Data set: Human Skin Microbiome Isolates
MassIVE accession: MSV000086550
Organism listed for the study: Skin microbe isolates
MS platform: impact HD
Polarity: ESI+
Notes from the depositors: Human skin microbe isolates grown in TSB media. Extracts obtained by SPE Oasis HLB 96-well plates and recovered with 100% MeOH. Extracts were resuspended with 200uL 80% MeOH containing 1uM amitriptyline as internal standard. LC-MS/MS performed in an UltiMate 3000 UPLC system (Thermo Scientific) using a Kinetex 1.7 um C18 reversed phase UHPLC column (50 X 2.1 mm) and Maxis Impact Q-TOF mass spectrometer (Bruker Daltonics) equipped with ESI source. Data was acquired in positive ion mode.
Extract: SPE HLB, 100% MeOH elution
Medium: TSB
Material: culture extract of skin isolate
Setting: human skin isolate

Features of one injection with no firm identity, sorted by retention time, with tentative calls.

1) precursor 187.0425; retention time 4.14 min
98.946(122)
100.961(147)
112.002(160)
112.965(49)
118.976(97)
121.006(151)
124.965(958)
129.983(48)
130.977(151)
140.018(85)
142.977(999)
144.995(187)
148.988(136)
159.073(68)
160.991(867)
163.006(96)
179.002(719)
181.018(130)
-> Losses from the precursor: C3H6 to 144.995.

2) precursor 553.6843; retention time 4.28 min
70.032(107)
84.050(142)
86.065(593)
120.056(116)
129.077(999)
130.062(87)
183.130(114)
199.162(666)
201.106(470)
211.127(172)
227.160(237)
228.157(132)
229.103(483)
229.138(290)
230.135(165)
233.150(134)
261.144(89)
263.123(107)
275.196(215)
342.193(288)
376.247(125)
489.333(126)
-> No annotation.

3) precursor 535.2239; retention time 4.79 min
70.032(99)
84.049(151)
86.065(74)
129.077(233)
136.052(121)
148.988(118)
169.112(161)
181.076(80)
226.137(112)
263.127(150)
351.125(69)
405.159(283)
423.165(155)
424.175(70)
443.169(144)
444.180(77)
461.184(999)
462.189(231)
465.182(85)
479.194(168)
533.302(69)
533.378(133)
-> No confident match or formula.

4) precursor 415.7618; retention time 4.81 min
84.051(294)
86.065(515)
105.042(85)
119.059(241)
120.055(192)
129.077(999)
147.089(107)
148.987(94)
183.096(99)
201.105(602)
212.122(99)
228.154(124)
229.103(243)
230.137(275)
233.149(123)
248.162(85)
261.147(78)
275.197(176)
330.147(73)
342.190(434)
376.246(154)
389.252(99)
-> No annotation.
